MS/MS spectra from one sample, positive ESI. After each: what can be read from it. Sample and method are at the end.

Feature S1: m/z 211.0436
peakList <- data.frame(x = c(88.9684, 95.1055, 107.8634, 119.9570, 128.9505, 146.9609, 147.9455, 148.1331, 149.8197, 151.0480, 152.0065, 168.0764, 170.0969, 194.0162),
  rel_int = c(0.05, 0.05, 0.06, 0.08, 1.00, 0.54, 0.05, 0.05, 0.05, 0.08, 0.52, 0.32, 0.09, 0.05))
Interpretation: Likely inorganic or metal-containing ion. (p = 0.80). tR 560 s.

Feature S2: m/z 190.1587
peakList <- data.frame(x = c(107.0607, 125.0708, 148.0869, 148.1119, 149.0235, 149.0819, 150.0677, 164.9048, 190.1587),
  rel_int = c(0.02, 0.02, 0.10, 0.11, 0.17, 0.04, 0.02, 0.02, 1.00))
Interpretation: Mass differences fit C3H6 to 148.1119. Ion formula C13H20N+; adduct and structure open. A better scan would help confirm this. tR 560 s.

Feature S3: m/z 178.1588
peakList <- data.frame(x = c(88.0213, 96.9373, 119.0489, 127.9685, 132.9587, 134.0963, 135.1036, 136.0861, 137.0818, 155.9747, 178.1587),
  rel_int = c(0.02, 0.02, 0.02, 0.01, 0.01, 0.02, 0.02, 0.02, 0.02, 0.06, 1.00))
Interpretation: Ion formula C12H20N+; adduct and structure open. A better scan would help confirm this. tR 561 s.

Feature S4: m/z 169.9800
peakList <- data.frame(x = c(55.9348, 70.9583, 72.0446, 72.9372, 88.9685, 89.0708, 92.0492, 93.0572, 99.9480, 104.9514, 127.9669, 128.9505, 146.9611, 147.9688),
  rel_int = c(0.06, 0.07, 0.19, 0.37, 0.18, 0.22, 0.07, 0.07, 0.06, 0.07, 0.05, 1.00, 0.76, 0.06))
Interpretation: Likely inorganic or metal-containing ion. (p = 0.80). tR 564 s.

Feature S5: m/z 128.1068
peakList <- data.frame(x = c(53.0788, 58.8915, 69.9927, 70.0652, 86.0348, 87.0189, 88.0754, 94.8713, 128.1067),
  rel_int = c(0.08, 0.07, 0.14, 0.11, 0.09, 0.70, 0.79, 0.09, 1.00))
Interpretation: Main product ions: 88.0754 C4H10NO+, 70.0652 C4H8N+. Likely formula C7H13NO ([M+H]+, ion C7H14NO+). tR 567 s.

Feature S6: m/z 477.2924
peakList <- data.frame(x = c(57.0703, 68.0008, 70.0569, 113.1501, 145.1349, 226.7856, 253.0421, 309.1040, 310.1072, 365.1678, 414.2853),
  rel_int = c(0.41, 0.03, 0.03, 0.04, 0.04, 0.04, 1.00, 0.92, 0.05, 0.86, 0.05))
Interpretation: Fragments: 365.1678 C20H27FO3P+, 309.1040 C16H19FO3P+, 57.0703 C4H9+. Ion formula probably C28H43FO3P+. (p = 0.62). tR 567 s.
Candidates for C28H42FO3P [M+H]+, with the chance of each: CC(C)(C)c1ccc(OP(=O)(F)Oc2ccc(C(C)(C)C)cc2C(C)(C)C)c(C(C)(C)C)c1 0.49; other 0.51

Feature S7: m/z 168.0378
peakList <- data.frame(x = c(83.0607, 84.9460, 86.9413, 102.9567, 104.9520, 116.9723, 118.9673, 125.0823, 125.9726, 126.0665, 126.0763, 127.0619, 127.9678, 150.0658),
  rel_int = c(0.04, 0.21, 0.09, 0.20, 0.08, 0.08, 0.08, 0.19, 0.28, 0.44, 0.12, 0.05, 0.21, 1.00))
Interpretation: Likely inorganic or metal-containing ion. A better scan would help confirm this. (p = 0.78). tR 569 s.

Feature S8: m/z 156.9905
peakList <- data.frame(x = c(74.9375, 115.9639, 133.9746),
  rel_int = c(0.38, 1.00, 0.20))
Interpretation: Likely inorganic or metal-containing ion. (p = 0.80). tR 572 s.

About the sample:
Organism or sample type: Rattus
Instrument: Q Exactive
Preparation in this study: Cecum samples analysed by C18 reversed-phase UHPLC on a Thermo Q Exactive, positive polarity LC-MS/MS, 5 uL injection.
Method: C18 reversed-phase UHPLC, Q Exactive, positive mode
Run type: standard
Material: standard mix
Data set: SEED - Rat Cecum
Tags: SEED, CMI, rat, cecum
